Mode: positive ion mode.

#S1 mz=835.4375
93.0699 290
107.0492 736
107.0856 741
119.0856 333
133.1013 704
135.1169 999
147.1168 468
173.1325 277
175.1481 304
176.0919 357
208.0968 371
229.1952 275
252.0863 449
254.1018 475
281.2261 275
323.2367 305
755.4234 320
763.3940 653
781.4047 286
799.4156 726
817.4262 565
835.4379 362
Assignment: Mass differences fit H2O to 817.4262, 2 H2O to 799.4156, 3 H2O to 781.4047. Fragments with one fitting formula: 173.1325 C13H17+, 119.0856 C9H11+, 107.0856 C8H11+, 107.0492 C7H7O+, 93.0699 C7H9+. It comes off at 348 s.

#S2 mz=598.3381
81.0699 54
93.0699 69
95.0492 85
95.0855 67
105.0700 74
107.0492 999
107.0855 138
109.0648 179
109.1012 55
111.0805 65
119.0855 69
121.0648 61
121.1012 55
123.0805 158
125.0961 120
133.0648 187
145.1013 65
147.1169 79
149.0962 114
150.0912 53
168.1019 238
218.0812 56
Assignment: Tentative composition C34H48NO8+. A better scan would help confirm this. Estimated probability 0.78. It comes off at 349 s.
Peak assignments: 218.0812 C12H12NO3+ | 168.1019 C9H14NO2+ | 150.0912 C9H12NO+ | 149.0962 C10H13O+ | 145.1013 C11H13+ | 133.0648 C9H9O+ | 125.0961 C8H13O+ | 123.0805 C8H11O+ | 121.0648 C8H9O+ | 119.0855 C9H11+ | 111.0805 C7H11O+ | 109.1012 C8H13+ | 109.0648 C7H9O+ | 107.0855 C8H11+ | 107.0492 C7H7O+ | 105.0700 C8H9+ | 95.0855 C7H11+ | 95.0492 C6H7O+ | 93.0699 C7H9+ | 81.0699 C6H9+

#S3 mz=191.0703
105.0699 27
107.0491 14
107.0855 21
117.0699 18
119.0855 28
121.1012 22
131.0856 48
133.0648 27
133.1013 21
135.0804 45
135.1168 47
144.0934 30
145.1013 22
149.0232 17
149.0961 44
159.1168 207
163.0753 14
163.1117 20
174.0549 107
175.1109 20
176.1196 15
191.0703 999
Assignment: Tentative composition C11H11O3+. A better scan would help confirm this. It comes off at 334 s.

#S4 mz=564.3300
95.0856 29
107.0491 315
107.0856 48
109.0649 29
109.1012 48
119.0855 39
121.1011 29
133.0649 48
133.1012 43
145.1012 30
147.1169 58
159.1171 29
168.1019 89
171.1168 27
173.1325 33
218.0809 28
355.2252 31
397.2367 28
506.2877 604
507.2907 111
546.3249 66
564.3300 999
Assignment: Ion C32H47NNaO6+, likely [M+Na]+ of C32H47NO6; structure open. Estimated probability 0.73. It comes off at 346 s.
Peak assignments: 564.3300 precursor | 506.2877 C29H41NNaO5+ (loss of C3H6O) | 397.2367 C25H33O4+ | 355.2252 C21H32NaO3+ | 218.0809 C12H12NO3+ | 173.1325 C13H17+ | 171.1168 C13H15+ | 168.1019 C9H14NO2+ | 159.1171 C12H15+ | 145.1012 C11H13+ | 133.0649 C9H9O+ | 119.0855 C9H11+ | 109.1012 C8H13+ | 109.0649 C7H9O+ | 107.0856 C8H11+ | 107.0491 C7H7O+ | 95.0856 C7H11+

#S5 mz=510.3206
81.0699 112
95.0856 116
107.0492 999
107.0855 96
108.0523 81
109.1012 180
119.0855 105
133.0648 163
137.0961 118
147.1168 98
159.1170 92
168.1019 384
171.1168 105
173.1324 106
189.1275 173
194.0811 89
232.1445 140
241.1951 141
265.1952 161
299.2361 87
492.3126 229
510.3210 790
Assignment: Tentative composition C29H45NNaO5+. Another ion of the same compound would help confirm this. Estimated probability 0.62. It comes off at 354 s.
Peak assignments: 510.3210 precursor | 299.2361 C21H31O+ | 265.1952 C20H25+ | 241.1951 C18H25+ | 194.0811 C10H12NO3+ | 189.1275 C13H17O+ | 173.1324 C13H17+ | 171.1168 C13H15+ | 168.1019 C9H14NO2+ | 159.1170 C12H15+ | 137.0961 C9H13O+ | 133.0648 C9H9O+ | 119.0855 C9H11+ | 109.1012 C8H13+ | 107.0855 C8H11+ | 107.0492 C7H7O+ | 95.0856 C7H11+ | 81.0699 C6H9+

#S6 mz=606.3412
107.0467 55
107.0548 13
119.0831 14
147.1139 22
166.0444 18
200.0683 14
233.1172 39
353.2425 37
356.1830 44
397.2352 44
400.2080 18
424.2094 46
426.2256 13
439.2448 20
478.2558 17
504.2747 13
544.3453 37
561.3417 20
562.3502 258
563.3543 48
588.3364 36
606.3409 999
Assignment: Ion C34H49NNaO7+, likely [M+Na]+ of C34H49NO7; structure open. Estimated probability 0.82. It comes off at 328 s.
Peak assignments: 606.3409 precursor | 562.3502 C33H49NNaO5+ (loss of CO2) | 504.2747 C31H38NO5+ | 478.2558 C27H37NNaO5+ | 439.2448 C25H36NaO5+ | 426.2256 C23H33NNaO5+ | 424.2094 C23H31NNaO5+ | 397.2352 C23H34NaO4+ | 356.1830 C19H27NNaO4+ | 233.1172 C14H17O3+ | 200.0683 C10H11NNaO2+ | 107.0467 C5H8NaO+

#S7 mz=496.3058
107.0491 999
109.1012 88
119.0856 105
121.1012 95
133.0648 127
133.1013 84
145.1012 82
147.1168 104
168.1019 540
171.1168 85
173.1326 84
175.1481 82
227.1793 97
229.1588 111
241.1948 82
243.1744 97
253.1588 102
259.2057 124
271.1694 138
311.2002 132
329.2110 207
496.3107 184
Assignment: Ion C30H42NO5+, likely [M+H]+ of C30H41NO5; structure open. Estimated probability 0.79. It comes off at 353 s.
Peak assignments: 496.3107 precursor | 329.2110 C21H29O3+ | 311.2002 C21H27O2+ | 271.1694 C18H23O2+ | 259.2057 C18H27O+ | 253.1588 C18H21O+ | 243.1744 C17H23O+ | 241.1948 C18H25+ | 229.1588 C16H21O+ | 227.1793 C17H23+ | 175.1481 C13H19+ | 173.1326 C13H17+ | 171.1168 C13H15+ | 168.1019 C9H14NO2+ | 145.1012 C11H13+ | 133.0648 C9H9O+ | 119.0856 C9H11+ | 109.1012 C8H13+ | 107.0491 C7H7O+

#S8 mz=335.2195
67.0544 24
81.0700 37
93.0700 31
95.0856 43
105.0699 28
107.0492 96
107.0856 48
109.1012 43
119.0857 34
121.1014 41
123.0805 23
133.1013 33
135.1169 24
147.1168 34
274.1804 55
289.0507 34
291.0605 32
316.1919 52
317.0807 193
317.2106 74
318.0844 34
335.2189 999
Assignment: Ion C18H32NaO4+, likely [M+Na]+ of C18H32O4; structure open. A better scan would help confirm this. Estimated probability 0.87. It comes off at 324 s.
Peak assignments: 335.2189 precursor | 123.0805 C8H11O+ | 119.0857 C9H11+ | 109.1012 C8H13+ | 107.0856 C8H11+ | 107.0492 C7H7O+ | 105.0699 C8H9+ | 95.0856 C7H11+ | 93.0700 C7H9+ | 81.0700 C6H9+ | 67.0544 C5H7+

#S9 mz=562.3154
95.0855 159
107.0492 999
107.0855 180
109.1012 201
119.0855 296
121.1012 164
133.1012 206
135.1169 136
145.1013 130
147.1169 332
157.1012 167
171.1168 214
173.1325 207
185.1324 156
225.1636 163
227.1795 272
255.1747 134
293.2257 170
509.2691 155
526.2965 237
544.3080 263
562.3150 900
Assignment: Tentative composition C34H44NO6+. Estimated probability 0.60. It comes off at 348 s.
Peak assignments: 562.3150 precursor | 526.2965 C34H40NO4+ (loss of 2 H2O) | 509.2691 C34H37O4+ (loss of 2 H2O + NH3) | 293.2257 C22H29+ | 255.1747 C18H23O+ | 227.1795 C17H23+ | 225.1636 C17H21+ | 185.1324 C14H17+ | 173.1325 C13H17+ | 171.1168 C13H15+ | 157.1012 C12H13+ | 145.1013 C11H13+ | 119.0855 C9H11+ | 109.1012 C8H13+ | 107.0855 C8H11+ | 107.0492 C7H7O+ | 95.0855 C7H11+

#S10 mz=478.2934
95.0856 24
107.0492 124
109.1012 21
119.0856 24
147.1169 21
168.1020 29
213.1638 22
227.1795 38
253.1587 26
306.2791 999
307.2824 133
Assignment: [M+H]+ of C23H44NO7P; a weak lead is GP-NAE 18:2, CCCCCC=CCC=CCCCCCCCC(=O)NCCOP(=O)(O)OCC(O)CO or something close to it. Estimated probability 0.64. It comes off at 355 s.
Ranked candidates for C23H44NO7P [M+H]+: GP-NAE 18:2, CCCCCC=CCC=CCCCCCCCC(=O)NCCOP(=O)(O)OCC(O)CO, p=64% | none of these, p=36%
Peak assignments: 306.2791 C20H36NO+ | 107.0492 C7H7O+

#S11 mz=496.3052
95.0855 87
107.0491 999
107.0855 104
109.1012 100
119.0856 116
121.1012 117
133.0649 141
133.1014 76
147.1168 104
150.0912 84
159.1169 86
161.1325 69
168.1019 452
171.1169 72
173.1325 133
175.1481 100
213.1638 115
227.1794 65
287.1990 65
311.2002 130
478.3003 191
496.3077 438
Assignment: Ion C30H42NO5+, likely [M+H]+ of C30H41NO5; structure open. Estimated probability 0.79. It comes off at 337 s.
Peak assignments: 496.3077 precursor | 311.2002 C21H27O2+ | 227.1794 C17H23+ | 213.1638 C16H21+ | 175.1481 C13H19+ | 173.1325 C13H17+ | 171.1169 C13H15+ | 168.1019 C9H14NO2+ | 161.1325 C12H17+ | 159.1169 C12H15+ | 150.0912 C9H12NO+ | 133.0649 C9H9O+ | 119.0856 C9H11+ | 109.1012 C8H13+ | 107.0855 C8H11+ | 107.0491 C7H7O+ | 95.0855 C7H11+

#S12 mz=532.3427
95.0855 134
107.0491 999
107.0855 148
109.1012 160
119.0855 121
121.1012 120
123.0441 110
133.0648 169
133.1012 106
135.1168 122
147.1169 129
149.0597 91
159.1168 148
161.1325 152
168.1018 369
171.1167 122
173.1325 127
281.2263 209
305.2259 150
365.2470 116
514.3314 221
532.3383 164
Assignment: Formula candidates: C34H46NO4+ (score 0.89, explains 100%). Assuming C34H46NO4+: fragment formulas: 514.3314 C34H44NO3+, 365.2470 C25H33O2+, 305.2259 C23H29+, 281.2263 C21H29+, 173.1325 C13H17+, 171.1167 C13H15+, 168.1018 C9H14NO2+, 161.1325 C12H17+, 159.1168 C12H15+, 149.0597 C9H9O2+, 133.0648 C9H9O+, 123.0441 C7H7O2+, 119.0855 C9H11+, 109.1012 C8H13+, 107.0855 C8H11+, 107.0491 C7H7O+, 95.0855 C7H11+. Mass differences fit H2O to 514.3314. It comes off at 331 s.

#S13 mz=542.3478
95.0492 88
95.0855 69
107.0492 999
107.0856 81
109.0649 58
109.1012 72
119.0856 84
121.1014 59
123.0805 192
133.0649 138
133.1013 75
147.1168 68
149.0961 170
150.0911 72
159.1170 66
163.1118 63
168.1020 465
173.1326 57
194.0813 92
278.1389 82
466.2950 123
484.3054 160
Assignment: Tentative composition C32H48NO6+. Estimated probability 0.63. It comes off at 343 s.
Peak assignments: 484.3054 C29H42NO5+ (loss of C3H6O) | 466.2950 C29H40NO4+ (loss of C3H8O2) | 278.1389 C15H20NO4+ | 194.0813 C10H12NO3+ | 173.1326 C13H17+ | 168.1020 C9H14NO2+ | 163.1118 C11H15O+ | 159.1170 C12H15+ | 150.0911 C9H12NO+ | 149.0961 C10H13O+ | 133.0649 C9H9O+ | 123.0805 C8H11O+ | 119.0856 C9H11+ | 109.1012 C8H13+ | 109.0649 C7H9O+ | 107.0856 C8H11+ | 107.0492 C7H7O+ | 95.0855 C7H11+ | 95.0492 C6H7O+

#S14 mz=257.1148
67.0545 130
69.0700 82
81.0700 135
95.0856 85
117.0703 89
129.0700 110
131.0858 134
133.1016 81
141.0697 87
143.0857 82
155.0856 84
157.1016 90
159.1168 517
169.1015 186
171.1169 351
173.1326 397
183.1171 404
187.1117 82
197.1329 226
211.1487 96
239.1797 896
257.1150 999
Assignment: Ion C14H18NaO3+, likely [M+Na]+ of C14H18O3; structure open. Estimated probability 0.79. It comes off at 348 s.
Ranked candidates for C14H18O3 [M+Na]+: Stiripentol, CC(C)(C)C(O)C=Cc1ccc2c(c1)OCO2, p=28% | none of these, p=72%
Peak assignments: 257.1150 precursor | 187.1117 C13H15O+ (loss of CH3NaO2) | 183.1171 C14H15+ (loss of H3NaO3) | 173.1326 C13H17+ (loss of CHNaO3) | 171.1169 C13H15+ (loss of CH3NaO3) | 169.1015 C13H13+ (loss of CH5NaO3) | 159.1168 C12H15+ (loss of C2H3NaO3) | 157.1016 C12H13+ | 155.0856 C12H11+ | 143.0857 C11H11+ | 141.0697 C11H9+ | 131.0858 C10H11+ | 129.0700 C10H9+ | 117.0703 C9H9+ | 95.0856 C7H11+ | 81.0700 C6H9+ | 69.0700 C5H9+ | 67.0545 C5H7+

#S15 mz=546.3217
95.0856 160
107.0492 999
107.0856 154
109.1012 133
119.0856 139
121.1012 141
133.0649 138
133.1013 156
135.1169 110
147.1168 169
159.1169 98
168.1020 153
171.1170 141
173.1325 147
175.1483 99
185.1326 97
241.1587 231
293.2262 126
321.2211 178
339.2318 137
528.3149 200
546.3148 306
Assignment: Ion C34H44NO5+, likely [M+H]+ of C34H43NO5; structure open. Estimated probability 0.82. It comes off at 341 s.
Peak assignments: 339.2318 C23H31O2+ | 321.2211 C23H29O+ | 293.2262 C22H29+ | 241.1587 C17H21O+ | 185.1326 C14H17+ | 175.1483 C13H19+ | 173.1325 C13H17+ | 171.1170 C13H15+ | 168.1020 C9H14NO2+ | 159.1169 C12H15+ | 133.0649 C9H9O+ | 119.0856 C9H11+ | 109.1012 C8H13+ | 107.0856 C8H11+ | 107.0492 C7H7O+ | 95.0856 C7H11+

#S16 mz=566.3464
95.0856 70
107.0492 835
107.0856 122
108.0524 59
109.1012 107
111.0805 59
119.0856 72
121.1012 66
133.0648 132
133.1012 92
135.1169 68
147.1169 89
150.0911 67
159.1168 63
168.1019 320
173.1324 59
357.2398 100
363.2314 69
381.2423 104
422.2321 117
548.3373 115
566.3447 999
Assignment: Formula candidates: C34H48NO6+ (score 0.86, explains 95%). Assuming C34H48NO6+: assigned ions: 548.3373 C34H46NO5+, 422.2321 C26H32NO4+, 381.2423 C25H33O3+, 363.2314 C25H31O2+, 173.1324 C13H17+, 168.1019 C9H14NO2+, 159.1168 C12H15+, 150.0911 C9H12NO+, 133.0648 C9H9O+, 119.0856 C9H11+, 111.0805 C7H11O+, 109.1012 C8H13+, 107.0856 C8H11+, 107.0492 C7H7O+, 95.0856 C7H11+. Mass differences fit H2O to 548.3373. It comes off at 339 s.

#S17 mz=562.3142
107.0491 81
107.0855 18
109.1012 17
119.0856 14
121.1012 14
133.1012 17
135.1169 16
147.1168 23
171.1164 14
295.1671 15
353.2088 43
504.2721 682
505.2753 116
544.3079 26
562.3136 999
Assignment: Formula candidates: C27H49NO9P+ (score 0.39, explains 83%). Fragments with one fitting formula: 107.0491 C7H7O+. It comes off at 335 s.

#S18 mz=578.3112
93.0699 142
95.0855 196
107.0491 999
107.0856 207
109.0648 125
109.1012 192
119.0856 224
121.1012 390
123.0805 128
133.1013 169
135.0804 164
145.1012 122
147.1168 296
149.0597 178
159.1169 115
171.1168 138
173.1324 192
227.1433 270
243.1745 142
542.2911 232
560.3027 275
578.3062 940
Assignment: Formula candidates: C34H44NO7+ (score 0.90, explains 100%). Assuming C34H44NO7+: main product ions: 560.3027 C34H42NO6+, 542.2911 C34H40NO5+, 243.1745 C17H23O+, 227.1433 C16H19O+, 173.1324 C13H17+, 171.1168 C13H15+, 159.1169 C12H15+, 149.0597 C9H9O2+, 145.1012 C11H13+, 135.0804 C9H11O+, 123.0805 C8H11O+, 119.0856 C9H11+, 109.1012 C8H13+, 109.0648 C7H9O+, 107.0856 C8H11+, 107.0491 C7H7O+, 95.0855 C7H11+, 93.0699 C7H9+. Mass differences fit 2 H2O to 542.2911. It comes off at 338 s.

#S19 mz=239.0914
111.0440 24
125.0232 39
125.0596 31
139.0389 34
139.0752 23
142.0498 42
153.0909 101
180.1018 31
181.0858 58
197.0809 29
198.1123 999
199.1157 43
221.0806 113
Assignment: Ion C12H15O5+, likely [M+H]+ of C12H14O5; structure open. Some main peaks are unassigned, so the spectrum may be mixed. It comes off at 327 s.

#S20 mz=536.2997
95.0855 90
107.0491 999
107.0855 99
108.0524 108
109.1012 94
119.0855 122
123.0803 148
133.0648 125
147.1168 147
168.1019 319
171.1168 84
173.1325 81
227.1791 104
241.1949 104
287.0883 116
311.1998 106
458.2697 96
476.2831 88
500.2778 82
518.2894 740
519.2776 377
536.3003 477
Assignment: Tentative composition C32H42NO6+. A better scan would help confirm this. Estimated probability 0.80. It comes off at 347 s.
Peak assignments: 536.3003 precursor | 518.2894 C32H40NO5+ (loss of H2O) | 500.2778 C32H38NO4+ (loss of 2 H2O) | 458.2697 C30H36NO3+ (loss of C2H6O3) | 311.1998 C21H27O2+ | 241.1949 C18H25+ | 227.1791 C17H23+ | 173.1325 C13H17+ | 171.1168 C13H15+ | 168.1019 C9H14NO2+ | 133.0648 C9H9O+ | 123.0803 C8H11O+ | 119.0855 C9H11+ | 109.1012 C8H13+ | 107.0855 C8H11+ | 107.0491 C7H7O+ | 95.0855 C7H11+

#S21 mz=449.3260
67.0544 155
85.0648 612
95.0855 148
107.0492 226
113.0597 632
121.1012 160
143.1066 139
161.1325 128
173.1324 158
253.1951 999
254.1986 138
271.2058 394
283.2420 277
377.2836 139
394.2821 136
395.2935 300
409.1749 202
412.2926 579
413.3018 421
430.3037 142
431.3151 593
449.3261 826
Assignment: Tentative composition C27H45O5+. Estimated probability 0.59. It comes off at 341 s.
Peak assignments: 449.3261 precursor | 431.3151 C27H43O4+ (loss of H2O) | 395.2935 C27H39O2+ (loss of 3 H2O) | 377.2836 C27H37O+ (loss of H8O4) | 283.2420 C21H31+ | 271.2058 C19H27O+ | 173.1324 C13H17+ | 161.1325 C12H17+ | 143.1066 C8H15O2+ | 113.0597 C6H9O2+ | 107.0492 C7H7O+ | 95.0855 C7H11+ | 85.0648 C5H9O+ | 67.0544 C5H7+

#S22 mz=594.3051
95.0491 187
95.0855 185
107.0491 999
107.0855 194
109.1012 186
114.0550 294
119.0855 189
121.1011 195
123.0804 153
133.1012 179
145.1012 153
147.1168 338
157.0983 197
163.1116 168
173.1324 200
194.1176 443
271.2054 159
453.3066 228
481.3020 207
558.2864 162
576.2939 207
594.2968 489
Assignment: Formula candidates: C27H49NO11P+ (score 0.66, explains 91%); C32H45NNaO8+ (score 0.08, explains 91%). If right, neutral C27H48NO11P, [M+H]+. Assuming C27H49NO11P+: fragments: 576.2939 C27H47NO10P+, 271.2054 C19H27O+, 194.1176 C11H16NO2+, 173.1324 C13H17+, 163.1116 C11H15O+, 145.1012 C11H13+, 123.0804 C8H11O+, 119.0855 C9H11+, 114.0550 C5H8NO2+, 109.1012 C8H13+, 107.0855 C8H11+, 107.0491 C7H7O+, 95.0855 C7H11+, 95.0491 C6H7O+. Mass differences fit H2O to 576.2939. It comes off at 333 s.

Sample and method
Source: Alternaria
Mass spectrometer: Q Exactive
Time: 3 weeks
Extract: ethyl acetate
Method: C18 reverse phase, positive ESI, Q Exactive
Material: fungal culture extract
Title: Chemical and Genetic Fungal Diversity
